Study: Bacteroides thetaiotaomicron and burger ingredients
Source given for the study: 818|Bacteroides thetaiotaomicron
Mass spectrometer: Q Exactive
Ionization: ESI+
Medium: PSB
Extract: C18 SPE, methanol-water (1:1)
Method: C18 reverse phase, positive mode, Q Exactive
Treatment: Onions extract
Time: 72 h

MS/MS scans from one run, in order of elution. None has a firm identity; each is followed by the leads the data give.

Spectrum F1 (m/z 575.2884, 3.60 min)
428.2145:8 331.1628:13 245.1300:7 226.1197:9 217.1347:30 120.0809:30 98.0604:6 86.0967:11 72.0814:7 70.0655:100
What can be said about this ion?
By mass alone: 120.0809 C8H10N+, 98.0604 C5H8NO+, 86.0967 C5H12N+, 72.0814 C4H10N+, 70.0655 C4H8N+. No formula scored well. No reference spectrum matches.

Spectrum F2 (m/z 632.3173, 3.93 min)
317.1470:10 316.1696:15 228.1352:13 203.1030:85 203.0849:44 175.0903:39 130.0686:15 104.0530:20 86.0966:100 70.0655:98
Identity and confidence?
By mass alone: 86.0966 C5H12N+, 70.0655 C4H8N+. No formula scored well. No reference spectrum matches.

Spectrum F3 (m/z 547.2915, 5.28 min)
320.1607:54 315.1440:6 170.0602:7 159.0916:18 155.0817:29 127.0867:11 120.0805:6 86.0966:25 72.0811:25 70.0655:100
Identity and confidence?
By mass alone: 159.0916 C10H11N2+, 155.0817 C7H11N2O2+, 127.0867 C6H11N2O+, 120.0805 C8H10N+, 86.0966 C5H12N+, 72.0811 C4H10N+, 70.0655 C4H8N+. Candidate ion formulas, none certain: C31H39N4O5+ (96% of fragment height). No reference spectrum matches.

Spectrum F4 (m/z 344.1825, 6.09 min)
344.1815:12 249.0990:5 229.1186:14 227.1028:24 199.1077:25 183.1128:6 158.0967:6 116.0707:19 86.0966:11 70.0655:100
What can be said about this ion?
[M+H]+ of C15H25N3O6; a weak lead is Pro-Glu-Val, CC(C)C(NC(=O)C(CCC(=O)O)NC(=O)C1CCCN1)C(=O)O or something close to it. (p = 0.53).
Peaks:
  70.0655 C4H8N+
  86.0966 C5H12N+
  116.0707 C5H10NO2+
  158.0967 C11H12N+
  183.1128 C9H15N2O2+
  199.1077 C9H15N2O3+
  227.1028 C10H15N2O4+
  229.1186 C10H17N2O4+
  344.1815 precursor
Ranked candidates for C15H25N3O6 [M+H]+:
  0.44 Pro-Glu-Val, CC(C)C(NC(=O)C(CCC(=O)O)NC(=O)C1CCCN1)C(=O)O
  0.56 not listed

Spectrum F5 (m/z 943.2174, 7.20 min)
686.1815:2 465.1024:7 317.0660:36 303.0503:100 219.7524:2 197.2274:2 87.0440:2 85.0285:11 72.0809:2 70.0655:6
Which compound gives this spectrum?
By mass alone: 85.0285 C4H5O2+, 70.0655 C4H8N+. No formula scored well. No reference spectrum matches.

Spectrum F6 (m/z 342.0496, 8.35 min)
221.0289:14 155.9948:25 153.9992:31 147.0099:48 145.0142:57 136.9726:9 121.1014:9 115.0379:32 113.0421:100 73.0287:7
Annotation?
By mass alone: 121.1014 C9H13+, 73.0287 C3H5O2+. No formula scored well. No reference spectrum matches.

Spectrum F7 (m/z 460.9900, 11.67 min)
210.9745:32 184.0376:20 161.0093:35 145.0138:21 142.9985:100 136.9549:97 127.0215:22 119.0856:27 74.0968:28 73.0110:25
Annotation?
By mass alone: 145.0138 C5H5O5+, 119.0856 C9H11+, 74.0968 C4H12N+. No formula scored well. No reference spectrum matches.

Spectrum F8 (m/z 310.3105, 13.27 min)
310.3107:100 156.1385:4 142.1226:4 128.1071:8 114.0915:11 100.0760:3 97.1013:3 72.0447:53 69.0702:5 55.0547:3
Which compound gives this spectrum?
Probably FA 18:1 amide of dimethylamine, C20H39NO, as [M+H]+. (p = 0.77).
Peaks:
  55.0547 C4H7+
  69.0702 C5H9+
  72.0447 C3H6NO+
  97.1013 C7H13+
  100.0760 C5H10NO+
  114.0915 C6H12NO+
  128.1071 C7H14NO+
  142.1226 C8H16NO+
  156.1385 C9H18NO+
  310.3107 precursor
